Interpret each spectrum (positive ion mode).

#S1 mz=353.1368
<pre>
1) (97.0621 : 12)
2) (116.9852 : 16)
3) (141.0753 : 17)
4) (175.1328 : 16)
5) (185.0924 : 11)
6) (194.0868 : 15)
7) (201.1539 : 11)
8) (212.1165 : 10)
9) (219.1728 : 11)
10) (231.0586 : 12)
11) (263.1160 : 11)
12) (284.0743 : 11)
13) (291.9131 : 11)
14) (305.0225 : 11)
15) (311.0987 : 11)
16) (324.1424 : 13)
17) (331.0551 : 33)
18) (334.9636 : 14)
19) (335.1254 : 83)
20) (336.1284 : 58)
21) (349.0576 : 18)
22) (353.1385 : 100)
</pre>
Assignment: Best ion formula, uncertain: C19H22NaO5+. Some main peaks are unassigned, so the spectrum may be mixed. Retention time: 376 s.

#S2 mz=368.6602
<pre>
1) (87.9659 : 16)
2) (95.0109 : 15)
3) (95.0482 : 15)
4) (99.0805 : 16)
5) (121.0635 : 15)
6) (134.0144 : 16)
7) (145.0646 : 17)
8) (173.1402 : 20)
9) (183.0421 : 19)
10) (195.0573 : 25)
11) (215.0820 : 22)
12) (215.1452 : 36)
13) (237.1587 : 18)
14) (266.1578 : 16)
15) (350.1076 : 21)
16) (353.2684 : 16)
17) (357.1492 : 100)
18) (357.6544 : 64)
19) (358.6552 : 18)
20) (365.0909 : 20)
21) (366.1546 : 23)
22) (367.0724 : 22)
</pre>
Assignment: By mass alone: 99.0805 C6H11O+. Retention time: 403 s.

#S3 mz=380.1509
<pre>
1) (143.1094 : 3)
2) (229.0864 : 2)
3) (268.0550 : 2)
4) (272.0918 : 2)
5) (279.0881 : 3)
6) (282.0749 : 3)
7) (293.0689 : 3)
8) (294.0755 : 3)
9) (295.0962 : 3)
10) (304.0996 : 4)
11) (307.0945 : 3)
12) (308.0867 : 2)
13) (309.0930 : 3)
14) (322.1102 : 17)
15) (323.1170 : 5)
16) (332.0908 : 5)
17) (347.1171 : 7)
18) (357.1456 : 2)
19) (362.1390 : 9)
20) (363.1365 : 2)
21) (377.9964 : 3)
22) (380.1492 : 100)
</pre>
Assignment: Best ion formula, uncertain: C22H22NO5+. Retention time: 409 s.

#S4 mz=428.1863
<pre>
1) (135.1184 : 2)
2) (175.0401 : 3)
3) (182.0988 : 2)
4) (185.0845 : 5)
5) (198.0893 : 4)
6) (200.1080 : 100) = C13H14NO+
7) (201.0412 : 2)
8) (201.1101 : 11)
9) (210.0920 : 4) = C14H12NO+
10) (213.0565 : 8)
11) (215.0675 : 3)
12) (229.0878 : 4)
13) (239.0721 : 2)
14) (253.0866 : 3)
15) (263.0729 : 5)
16) (266.1540 : 10) = C18H20NO+
17) (278.0854 : 3)
18) (304.0628 : 4)
19) (306.0791 : 5)
20) (370.1070 : 3)
21) (372.1232 : 6) = C23H18NO4+ (loss of C4H8)
22) (428.1859 : 62) = precursor
</pre>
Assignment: Best ion formula, uncertain: C27H26NO4+. Retention time: 410 s.

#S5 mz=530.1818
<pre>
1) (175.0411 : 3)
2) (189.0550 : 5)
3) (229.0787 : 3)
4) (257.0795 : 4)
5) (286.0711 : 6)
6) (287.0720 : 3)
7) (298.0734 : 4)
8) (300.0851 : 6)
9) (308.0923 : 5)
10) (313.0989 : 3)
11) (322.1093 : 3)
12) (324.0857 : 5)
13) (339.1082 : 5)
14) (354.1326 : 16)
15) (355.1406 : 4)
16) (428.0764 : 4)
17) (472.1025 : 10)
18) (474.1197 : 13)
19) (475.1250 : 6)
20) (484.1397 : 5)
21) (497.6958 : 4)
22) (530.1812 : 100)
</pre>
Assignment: Best ion formula, uncertain: C30H28NO8+. Retention time: 421 s.

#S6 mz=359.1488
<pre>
1) (135.0646 : 4)
2) (165.0753 : 3)
3) (169.0651 : 7) = C12H9O+
4) (170.0741 : 5)
5) (198.0678 : 4)
6) (205.0492 : 16) = C11H9O4+
7) (211.0711 : 6)
8) (214.0647 : 7)
9) (215.0362 : 4)
10) (218.1167 : 5)
11) (229.0874 : 16)
12) (257.0821 : 100) = C15H13O4+
13) (258.0847 : 12)
14) (259.0944 : 5)
15) (275.0938 : 29)
16) (276.0951 : 7)
17) (313.1436 : 33) = C19H21O4+ (loss of CH2O2)
18) (314.1501 : 7)
19) (315.1499 : 4)
20) (341.1275 : 5)
21) (357.1543 : 8)
22) (359.1489 : 19) = precursor
</pre>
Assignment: Best ion formula, uncertain: C20H23O6+. Retention time: 425 s.

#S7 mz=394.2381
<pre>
1) (105.0700 : 7) = C8H9+
2) (115.0529 : 3)
3) (119.0851 : 13) = C9H11+
4) (120.0885 : 3)
5) (121.0286 : 27) = C7H5O2+
6) (133.1009 : 7) = C10H13+
7) (146.1190 : 2)
8) (161.1326 : 100) = C12H17+
9) (162.1368 : 23)
10) (272.0665 : 3)
11) (281.1584 : 2)
12) (303.0565 : 3)
13) (308.1710 : 2)
14) (349.0574 : 4)
15) (370.9757 : 2)
16) (392.1781 : 3)
17) (394.2377 : 92) = precursor
</pre>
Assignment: Best ion formula, uncertain: C25H32NO3+. Retention time: 442 s.

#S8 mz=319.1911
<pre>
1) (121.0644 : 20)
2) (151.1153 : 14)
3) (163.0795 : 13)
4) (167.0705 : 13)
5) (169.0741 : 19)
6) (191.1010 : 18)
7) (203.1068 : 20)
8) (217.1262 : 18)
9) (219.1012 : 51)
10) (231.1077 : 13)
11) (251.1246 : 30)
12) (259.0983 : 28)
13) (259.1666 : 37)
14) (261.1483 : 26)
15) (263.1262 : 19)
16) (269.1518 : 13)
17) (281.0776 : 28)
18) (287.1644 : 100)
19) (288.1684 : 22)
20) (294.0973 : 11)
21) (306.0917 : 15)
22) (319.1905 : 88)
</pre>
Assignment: C19H27O4+; most likely C19H26O4 as [M+H]+. No structure assigned. Retention time: 447 s.

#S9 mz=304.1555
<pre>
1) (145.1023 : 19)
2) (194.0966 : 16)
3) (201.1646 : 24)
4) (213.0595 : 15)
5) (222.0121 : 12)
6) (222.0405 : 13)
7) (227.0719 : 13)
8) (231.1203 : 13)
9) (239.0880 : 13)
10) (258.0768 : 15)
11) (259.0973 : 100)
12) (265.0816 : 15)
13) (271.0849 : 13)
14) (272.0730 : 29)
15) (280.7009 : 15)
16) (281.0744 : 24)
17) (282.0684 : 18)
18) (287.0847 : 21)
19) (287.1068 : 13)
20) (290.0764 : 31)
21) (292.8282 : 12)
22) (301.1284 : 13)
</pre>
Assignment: Best ion formula, uncertain: C17H22NO4+. Some main peaks are unassigned, so the spectrum may be mixed. Retention time: 458 s.

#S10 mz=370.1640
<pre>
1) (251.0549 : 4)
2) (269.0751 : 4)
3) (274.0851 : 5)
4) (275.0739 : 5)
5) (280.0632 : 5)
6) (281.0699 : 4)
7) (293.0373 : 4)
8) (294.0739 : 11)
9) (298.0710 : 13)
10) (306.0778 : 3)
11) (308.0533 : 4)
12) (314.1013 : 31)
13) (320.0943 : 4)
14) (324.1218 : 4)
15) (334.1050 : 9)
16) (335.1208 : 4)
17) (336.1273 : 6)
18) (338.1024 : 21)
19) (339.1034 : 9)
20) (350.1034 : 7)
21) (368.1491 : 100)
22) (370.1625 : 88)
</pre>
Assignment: Best ion formula, uncertain: C19H25NNaO5+. This ion alone may not settle the call. Retention time: 462 s.

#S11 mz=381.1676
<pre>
1) (107.0851 : 2)
2) (133.1031 : 3)
3) (313.1440 : 4) = C19H21O4+ (loss of C2H5NaO)
4) (335.1258 : 100) = C19H20NaO4+ (loss of C2H6O)
5) (336.1291 : 17)
6) (337.1273 : 4)
7) (338.1406 : 2)
8) (353.1319 : 5)
9) (376.1680 : 3)
10) (381.1681 : 23) = precursor
</pre>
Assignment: C21H26NaO5+; most likely C21H26O5 as [M+Na]+. No structure assigned. This ion alone may not settle the call. Retention time: 486 s.

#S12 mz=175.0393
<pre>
1) (91.0538 : 3) = C7H7+ (loss of C3O3)
2) (92.0609 : 1)
3) (119.0495 : 6) = C8H7O+ (loss of C2O2)
4) (120.0529 : 1)
5) (131.0464 : 1)
6) (147.0450 : 17) = C9H7O2+ (loss of CO)
7) (148.0454 : 1)
8) (152.9553 : 1)
9) (153.0392 : 1)
10) (161.0408 : 1)
11) (162.0471 : 2)
12) (162.0809 : 1)
13) (163.0627 : 1)
14) (165.7920 : 1)
15) (171.0170 : 1)
16) (171.0509 : 4)
17) (175.0394 : 100) = precursor
</pre>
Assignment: C10H7O3+; most likely C10H6O3 as [M+H]+. No structure assigned. A better scan would help confirm this. Retention time: 488 s.
Chance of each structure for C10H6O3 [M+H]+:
- 0.15 4-oxochromene-6-carbaldehyde, O=Cc1ccc2occc(=O)c2c1
- 0.05 4-oxochromene-8-carbaldehyde, O=Cc1cccc2c(=O)ccoc12
- 0.03 4-oxochromene-7-carbaldehyde, O=Cc1ccc2c(=O)ccoc2c1
- 0.77 other

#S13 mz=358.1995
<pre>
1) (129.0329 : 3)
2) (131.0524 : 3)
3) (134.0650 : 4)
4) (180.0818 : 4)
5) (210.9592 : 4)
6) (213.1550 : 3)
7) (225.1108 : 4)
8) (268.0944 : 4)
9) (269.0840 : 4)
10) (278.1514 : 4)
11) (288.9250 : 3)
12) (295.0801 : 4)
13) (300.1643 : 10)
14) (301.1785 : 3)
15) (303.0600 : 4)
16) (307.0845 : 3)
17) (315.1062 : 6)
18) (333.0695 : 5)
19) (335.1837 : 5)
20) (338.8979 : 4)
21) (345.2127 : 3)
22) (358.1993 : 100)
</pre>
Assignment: Ion formula C19H29NNaO4+; adduct and structure open. This ion alone may not settle the call. Retention time: 494 s.

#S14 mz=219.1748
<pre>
1) (83.0484 : 57) = C5H7O+
2) (84.0555 : 8)
3) (121.1011 : 37) = C9H13+ (loss of C6H10O)
4) (125.0968 : 5) = C8H13O+ (loss of C7H10)
5) (133.1062 : 7)
6) (135.1180 : 14) = C10H15+ (loss of C5H8O)
7) (137.0944 : 4)
8) (147.1181 : 6)
9) (152.9522 : 5)
10) (156.0338 : 8)
11) (159.0091 : 6)
12) (159.1137 : 7)
13) (161.1152 : 5)
14) (172.0412 : 6)
15) (177.1657 : 8)
16) (181.0484 : 7)
17) (195.0538 : 8)
18) (201.1610 : 13)
19) (203.1823 : 9)
20) (211.1528 : 6)
21) (215.0226 : 11)
22) (219.1760 : 100) = precursor
</pre>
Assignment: C15H23O+; most likely C15H22O as [M+H]+. No structure assigned. Retention time: 495 s.
Chance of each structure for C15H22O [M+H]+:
- 0.14 Curlone, C=C1C=CC(C(C)CC(=O)C=C(C)C)CC1
- 0.05 2-methyl-6-(4-methylcyclohex-3-en-1-ylidene)hept-2-en-4-one, CC(C)=CC(=O)CC(C)=C1CC=C(C)CC1
- 0.05 2-methyl-6-(4-methylcyclohexa-2,4-dien-1-yl)hept-2-en-4-one, CC(C)=CC(=O)CC(C)C1C=CC(C)=CC1
- 0.76 other

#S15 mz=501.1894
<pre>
1) (131.0487 : 2)
2) (177.0539 : 3)
3) (187.0359 : 2)
4) (189.0555 : 20) = C11H9O3+
5) (190.0626 : 3)
6) (201.0557 : 4) = C12H9O3+
7) (203.0707 : 3)
8) (227.0722 : 5)
9) (228.0794 : 3)
10) (229.0513 : 13)
11) (230.0550 : 2)
12) (243.0691 : 2)
13) (243.1021 : 44) = C15H15O3+
14) (244.1037 : 6)
15) (245.1158 : 3)
16) (259.0963 : 100) = C15H15O4+
17) (260.1018 : 15)
18) (325.1432 : 4)
19) (445.1364 : 2)
20) (485.2045 : 3)
21) (501.1893 : 5) = precursor
</pre>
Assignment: Best ion formula, uncertain: C30H29O7+. Retention time: 498 s.

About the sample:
Sample origin: Citrus sinensis
MS platform: maXis 4G
Study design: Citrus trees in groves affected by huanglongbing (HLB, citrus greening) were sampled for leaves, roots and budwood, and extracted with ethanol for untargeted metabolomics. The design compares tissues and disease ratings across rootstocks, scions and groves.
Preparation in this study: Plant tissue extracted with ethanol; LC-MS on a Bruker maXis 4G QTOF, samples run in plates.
Material: Roots
Strain: Parson Brown
Hlb disease rating: 4
Health: Sick
Genotype: rootstock: Sour Orange
Title: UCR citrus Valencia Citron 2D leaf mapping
